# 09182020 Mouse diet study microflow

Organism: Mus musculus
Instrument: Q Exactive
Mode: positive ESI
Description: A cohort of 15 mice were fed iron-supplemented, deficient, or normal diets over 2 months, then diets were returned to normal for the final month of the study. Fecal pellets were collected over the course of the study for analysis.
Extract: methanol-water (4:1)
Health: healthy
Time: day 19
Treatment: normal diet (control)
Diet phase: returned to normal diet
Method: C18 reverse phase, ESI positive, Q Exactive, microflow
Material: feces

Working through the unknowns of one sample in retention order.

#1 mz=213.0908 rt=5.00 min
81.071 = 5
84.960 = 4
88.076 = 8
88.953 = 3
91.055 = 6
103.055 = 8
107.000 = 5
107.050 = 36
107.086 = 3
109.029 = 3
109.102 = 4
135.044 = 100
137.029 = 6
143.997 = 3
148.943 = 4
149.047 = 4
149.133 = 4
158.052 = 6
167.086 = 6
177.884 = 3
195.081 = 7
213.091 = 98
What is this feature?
[M+H]+ of C14H12O2; best candidate, uncertain: Pinosylvin, Oc1cc(O)cc(C=Cc2ccccc2)c1.
Possible structures for C14H12O2 [M+H]+ (probability): Pinosylvin, Oc1cc(O)cc(C=Cc2ccccc2)c1 (0.59); 2-phenyl-2,3-dihydro-1-benzofuran-4-ol, Oc1cccc2c1CC(c1ccccc1)O2 (0.04); other (0.37)
Assigned peaks: 81.071 C6H9+ loss of C8H4O2; 91.055 C7H7+ loss of C7H6O2; 103.055 C8H7+ loss of C6H6O2; 107.050 C7H7O+ loss of C7H6O; 135.044 C8H7O2+ loss of C6H6; 167.086 C13H11+ loss of CH2O2; 195.081 C14H11O+ loss of H2O; 213.091 precursor

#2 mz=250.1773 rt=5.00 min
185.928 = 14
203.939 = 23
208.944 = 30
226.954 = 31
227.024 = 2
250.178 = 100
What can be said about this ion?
Likely inorganic or metal-containing ion.

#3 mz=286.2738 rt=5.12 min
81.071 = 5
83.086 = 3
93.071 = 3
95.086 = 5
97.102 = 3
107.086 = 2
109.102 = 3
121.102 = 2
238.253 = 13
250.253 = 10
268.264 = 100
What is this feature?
Ion C17H36NO2+, likely [M+H]+ of C17H35NO2; structure open.
Assigned peaks: 81.071 C6H9+; 95.086 C7H11+ loss of C10H25NO2; 238.253 C16H32N+ loss of CH4O2; 250.253 C17H32N+ loss of 2 H2O; 268.264 C17H34NO+ loss of H2O

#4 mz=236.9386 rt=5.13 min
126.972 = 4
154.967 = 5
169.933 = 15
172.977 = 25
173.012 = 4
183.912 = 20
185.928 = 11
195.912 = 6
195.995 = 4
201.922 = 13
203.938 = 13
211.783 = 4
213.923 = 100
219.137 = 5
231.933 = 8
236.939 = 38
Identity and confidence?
Likely inorganic or metal-containing ion.

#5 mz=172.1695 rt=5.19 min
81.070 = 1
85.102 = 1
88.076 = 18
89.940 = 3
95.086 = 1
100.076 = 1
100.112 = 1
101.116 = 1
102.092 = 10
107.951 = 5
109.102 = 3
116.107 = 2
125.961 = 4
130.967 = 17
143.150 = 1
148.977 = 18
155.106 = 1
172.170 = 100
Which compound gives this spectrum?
Ion C10H22NO+, likely [M+H]+ of C10H21NO; structure open.

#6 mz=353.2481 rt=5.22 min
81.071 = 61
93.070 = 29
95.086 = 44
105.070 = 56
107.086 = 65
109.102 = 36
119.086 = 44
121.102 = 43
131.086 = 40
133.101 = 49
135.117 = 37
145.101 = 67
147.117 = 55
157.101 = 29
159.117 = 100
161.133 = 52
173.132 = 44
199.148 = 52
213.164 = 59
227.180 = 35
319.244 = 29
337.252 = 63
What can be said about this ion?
Best ion formula, uncertain: C24H33O2+. This scan alone may not settle the call.
Assigned peaks: 81.071 C6H9+; 93.070 C7H9+; 95.086 C7H11+; 105.070 C8H9+; 107.086 C8H11+; 109.102 C8H13+; 119.086 C9H11+; 121.102 C9H13+; 131.086 C10H11+; 133.101 C10H13+; 135.117 C10H15+; 145.101 C11H13+; 147.117 C11H15+; 157.101 C12H13+ loss of C12H20O2; 159.117 C12H15+ loss of C12H18O2; 161.133 C12H17+ loss of C12H16O2; 173.132 C13H17+ loss of C11H16O2; 199.148 C15H19+ loss of C9H14O2; 213.164 C16H21+ loss of C8H12O2; 227.180 C17H23+ loss of C7H10O2

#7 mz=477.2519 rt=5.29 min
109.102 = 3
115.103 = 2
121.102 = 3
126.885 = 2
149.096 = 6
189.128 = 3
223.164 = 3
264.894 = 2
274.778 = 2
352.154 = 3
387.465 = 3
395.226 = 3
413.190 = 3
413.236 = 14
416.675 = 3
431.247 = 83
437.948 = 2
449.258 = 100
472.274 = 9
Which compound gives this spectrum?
Mass differences fit CO to 449.258, CH2O2 to 431.247. By mass alone: 149.096 C10H13O+. Ranked ion formulas (unconfirmed): C23H41O8S+ 0.20. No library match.

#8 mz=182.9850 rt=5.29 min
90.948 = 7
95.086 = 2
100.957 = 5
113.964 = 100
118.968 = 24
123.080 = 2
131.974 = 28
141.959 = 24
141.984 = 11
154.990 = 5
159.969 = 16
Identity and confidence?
Likely inorganic or metal-containing ion.

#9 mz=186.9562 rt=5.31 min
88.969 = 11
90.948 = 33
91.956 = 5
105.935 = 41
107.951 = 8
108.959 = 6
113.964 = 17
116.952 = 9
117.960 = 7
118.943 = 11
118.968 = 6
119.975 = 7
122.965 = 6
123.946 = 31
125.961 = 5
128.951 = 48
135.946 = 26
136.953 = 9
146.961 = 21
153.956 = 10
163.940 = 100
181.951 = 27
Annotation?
Likely inorganic or metal-containing ion.

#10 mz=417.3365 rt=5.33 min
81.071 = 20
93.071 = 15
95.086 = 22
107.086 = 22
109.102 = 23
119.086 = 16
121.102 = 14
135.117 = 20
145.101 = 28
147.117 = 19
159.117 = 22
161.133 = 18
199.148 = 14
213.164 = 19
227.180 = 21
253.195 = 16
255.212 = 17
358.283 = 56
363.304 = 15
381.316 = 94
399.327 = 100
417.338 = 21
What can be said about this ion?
Ion C27H45O3+, likely [M+H-2H2O]+ of C27H48O5; structure open.
Possible structures for C27H48O5 [M+H-2H2O]+ (probability): CC(CO)CC(O)CC(C)C1CCC2C3C(O)CC4CC(O)CCC4(C)C3CC(O)C12C (0.06); Latimerol, CC(CCCC(CO)CO)C1CCC2C3C(O)CC4CC(O)CCC4(C)C3CC(O)C12C (0.05); 5beta-Bufol, CC(CCCC(C)(O)CO)C1CCC2C3C(O)CC4CC(O)CCC4(C)C3CC(O)C12C (0.04); other (0.85)
Assigned peaks: 81.071 C6H9+; 93.071 C7H9+; 95.086 C7H11+; 107.086 C8H11+; 109.102 C8H13+; 119.086 C9H11+; 121.102 C9H13+; 135.117 C10H15+; 145.101 C11H13+; 147.117 C11H15+; 159.117 C12H15+; 161.133 C12H17+; 199.148 C15H19+; 213.164 C16H21+; 227.180 C17H23+ loss of C10H22O3; 255.212 C19H27+ loss of C8H18O3; 363.304 C27H39+ loss of 3 H2O; 381.316 C27H41O+ loss of 2 H2O; 399.327 C27H43O2+ loss of H2O; 417.338 precursor

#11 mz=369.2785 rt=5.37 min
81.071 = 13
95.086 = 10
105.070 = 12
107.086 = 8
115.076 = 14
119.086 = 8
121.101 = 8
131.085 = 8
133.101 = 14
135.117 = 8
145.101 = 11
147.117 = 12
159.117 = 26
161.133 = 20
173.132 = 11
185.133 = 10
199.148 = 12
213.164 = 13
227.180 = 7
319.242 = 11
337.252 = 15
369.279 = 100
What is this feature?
Ion C25H37O2+, likely [M+H-2H2O]+ of C25H40O4; structure open. Class: Steroids and steroid derivatives.
Assigned peaks: 81.071 C6H9+; 95.086 C7H11+; 105.070 C8H9+; 107.086 C8H11+; 115.076 C6H11O2+; 119.086 C9H11+; 121.101 C9H13+; 131.085 C10H11+; 133.101 C10H13+; 135.117 C10H15+; 145.101 C11H13+; 147.117 C11H15+; 159.117 C12H15+; 161.133 C12H17+; 173.132 C13H17+ loss of C12H20O2; 185.133 C14H17+ loss of C11H20O2; 199.148 C15H19+ loss of C10H18O2; 213.164 C16H21+ loss of C9H16O2; 227.180 C17H23+ loss of C8H14O2; 319.242 C24H31+ loss of CH6O2; 369.279 precursor

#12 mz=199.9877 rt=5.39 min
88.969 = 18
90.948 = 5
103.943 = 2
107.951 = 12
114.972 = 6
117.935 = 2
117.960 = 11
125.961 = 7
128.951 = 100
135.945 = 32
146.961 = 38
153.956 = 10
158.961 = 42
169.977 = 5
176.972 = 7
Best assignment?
Likely inorganic or metal-containing ion.

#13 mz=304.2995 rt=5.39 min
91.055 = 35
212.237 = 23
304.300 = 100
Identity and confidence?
Benzododecinium, CCCCCCCCCCCC[N+](C)(C)Cc1ccccc1 or a close isomer (C21H38N, [M]+). Class: Benzene and substituted derivatives.
Possible structures for C21H38N [M]+ (probability): Benzododecinium, CCCCCCCCCCCC[N+](C)(C)Cc1ccccc1 (0.97); other (0.03)
Assigned peaks: 91.055 C7H7+; 212.237 C14H30N+ loss of C7H8; 304.300 precursor

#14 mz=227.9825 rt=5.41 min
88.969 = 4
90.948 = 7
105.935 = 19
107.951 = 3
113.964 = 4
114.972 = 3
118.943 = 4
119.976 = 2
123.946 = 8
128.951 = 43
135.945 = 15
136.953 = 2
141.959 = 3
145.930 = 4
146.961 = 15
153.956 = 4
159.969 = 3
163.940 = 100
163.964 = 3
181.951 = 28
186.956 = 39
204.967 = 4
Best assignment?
Likely inorganic or metal-containing ion.

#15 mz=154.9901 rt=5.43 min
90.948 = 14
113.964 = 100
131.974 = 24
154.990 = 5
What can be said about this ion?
Likely inorganic or metal-containing ion.

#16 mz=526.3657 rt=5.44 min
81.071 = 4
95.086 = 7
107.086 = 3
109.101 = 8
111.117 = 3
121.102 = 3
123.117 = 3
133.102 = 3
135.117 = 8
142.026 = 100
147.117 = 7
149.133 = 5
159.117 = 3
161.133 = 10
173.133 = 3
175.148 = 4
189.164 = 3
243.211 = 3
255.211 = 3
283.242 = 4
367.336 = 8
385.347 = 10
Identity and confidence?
Mass differences fit C2H8NO4P to 385.347. By mass alone: 161.133 C12H17+, 149.133 C11H17+, 147.117 C11H15+, 135.117 C10H15+, 109.101 C8H13+, 95.086 C7H11+. Ranked ion formulas (unconfirmed): C29H53NO5P+ 0.24. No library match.

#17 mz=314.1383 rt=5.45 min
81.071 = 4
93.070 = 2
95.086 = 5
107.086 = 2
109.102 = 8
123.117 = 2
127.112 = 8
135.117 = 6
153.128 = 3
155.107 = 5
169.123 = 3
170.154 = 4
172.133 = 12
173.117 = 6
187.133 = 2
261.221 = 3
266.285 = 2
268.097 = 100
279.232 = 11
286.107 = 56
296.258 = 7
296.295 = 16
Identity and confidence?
[M+H]+ of C18H19NO4; best candidate, uncertain: Coumarin 314, CCOC(=O)c1cc2cc3c4c(c2oc1=O)CCCN4CCC3.
Possible structures for C18H19NO4 [M+H]+ (probability): Coumarin 314, CCOC(=O)c1cc2cc3c4c(c2oc1=O)CCCN4CCC3 (0.68); other (0.32)
Assigned peaks: 95.086 C7H11+; 109.102 C8H13+; 127.112 C8H15O+ loss of C10H5NO3; 135.117 C10H15+ loss of C8H5NO4; 155.107 C9H15O2+ loss of C9H5NO2; 268.097 C16H14NO3+ loss of C2H6O; 286.107 C16H16NO4+ loss of C2H4

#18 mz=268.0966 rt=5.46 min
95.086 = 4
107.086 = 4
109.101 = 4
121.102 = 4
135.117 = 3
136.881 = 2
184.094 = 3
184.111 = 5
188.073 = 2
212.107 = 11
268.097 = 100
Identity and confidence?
Best ion formula, uncertain: C16H14NO3+.

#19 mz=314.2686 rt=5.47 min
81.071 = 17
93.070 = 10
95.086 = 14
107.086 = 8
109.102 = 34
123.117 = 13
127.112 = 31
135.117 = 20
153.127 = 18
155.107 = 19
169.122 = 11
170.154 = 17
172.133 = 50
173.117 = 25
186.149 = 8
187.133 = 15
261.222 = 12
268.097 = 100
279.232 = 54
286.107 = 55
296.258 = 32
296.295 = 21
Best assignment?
The ion is C18H36NO3+.
Assigned peaks: 81.071 C6H9+; 93.070 C7H9+; 95.086 C7H11+; 107.086 C8H11+; 109.102 C8H13+; 123.117 C9H15+ loss of C9H21NO3; 127.112 C8H15O+ loss of C10H21NO2; 135.117 C10H15+ loss of C8H21NO3; 153.127 C10H17O+ loss of C8H19NO2; 155.107 C9H15O2+ loss of C9H21NO; 169.122 C10H17O2+ loss of C8H19NO; 170.154 C10H20NO+ loss of C8H16O2; 172.133 C9H18NO2+ loss of C9H18O; 173.117 C9H17O3+ loss of C9H19N; 186.149 C10H20NO2+ loss of C8H16O; 187.133 C10H19O3+ loss of C8H17N; 261.222 C18H29O+ loss of 2 H2O + NH3; 279.232 C18H31O2+ loss of H2O + NH3; 296.258 C18H34NO2+ loss of H2O

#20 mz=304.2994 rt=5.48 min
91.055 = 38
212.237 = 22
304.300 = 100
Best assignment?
Benzododecinium, CCCCCCCCCCCC[N+](C)(C)Cc1ccccc1 or a close isomer (C21H38N, [M]+). Class: Benzene and substituted derivatives.
Possible structures for C21H38N [M]+ (probability): Benzododecinium, CCCCCCCCCCCC[N+](C)(C)Cc1ccccc1 (0.97); other (0.03)
Assigned peaks: 91.055 C7H7+; 212.237 C14H30N+ loss of C7H8; 304.300 precursor

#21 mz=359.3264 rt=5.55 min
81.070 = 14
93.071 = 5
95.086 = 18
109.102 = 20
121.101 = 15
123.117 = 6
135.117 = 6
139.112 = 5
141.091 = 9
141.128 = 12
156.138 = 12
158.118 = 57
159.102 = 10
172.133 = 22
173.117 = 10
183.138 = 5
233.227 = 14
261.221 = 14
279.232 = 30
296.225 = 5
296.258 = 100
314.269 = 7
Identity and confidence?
Best ion formula, uncertain: C20H43N2O3+.
Assigned peaks: 81.070 C6H9+; 93.071 C7H9+; 95.086 C7H11+; 109.102 C8H13+; 121.101 C9H13+; 123.117 C9H15+; 135.117 C10H15+; 139.112 C9H15O+; 141.091 C8H13O2+; 141.128 C9H17O+; 156.138 C9H18NO+; 158.118 C8H16NO2+; 159.102 C8H15O3+; 172.133 C9H18NO2+ loss of C11H25NO; 173.117 C9H17O3+ loss of C11H26N2; 183.138 C11H19O2+ loss of C9H24N2O; 233.227 C17H29+ loss of C3H14N2O3; 296.258 C18H34NO2+ loss of C2H9NO; 314.269 C18H36NO3+ loss of C2H7N

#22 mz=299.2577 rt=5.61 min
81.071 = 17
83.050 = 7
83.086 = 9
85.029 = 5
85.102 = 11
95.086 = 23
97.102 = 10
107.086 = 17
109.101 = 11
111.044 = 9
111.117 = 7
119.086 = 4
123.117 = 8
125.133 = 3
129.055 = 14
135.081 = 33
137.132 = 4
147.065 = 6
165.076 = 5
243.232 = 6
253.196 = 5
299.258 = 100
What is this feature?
Tentatively the lipid MG 15:0 (C18H36O4, [M+H-H2O]+).
Assigned peaks: 81.071 C6H9+; 83.050 C5H7O+; 83.086 C6H11+; 85.029 C4H5O2+; 85.102 C6H13+; 95.086 C7H11+; 97.102 C7H13+; 107.086 C8H11+ loss of C10H24O3; 109.101 C8H13+ loss of C10H22O3; 111.044 C6H7O2+ loss of C12H28O; 111.117 C8H15+ loss of C10H20O3; 119.086 C9H11+ loss of C9H24O3; 123.117 C9H15+ loss of C9H20O3; 125.133 C9H17+ loss of C9H18O3; 129.055 C6H9O3+ loss of C12H26; 135.081 C9H11O+ loss of C9H24O2; 137.132 C10H17+ loss of C8H18O3; 243.232 C15H31O2+ loss of C3H4O; 299.258 precursor
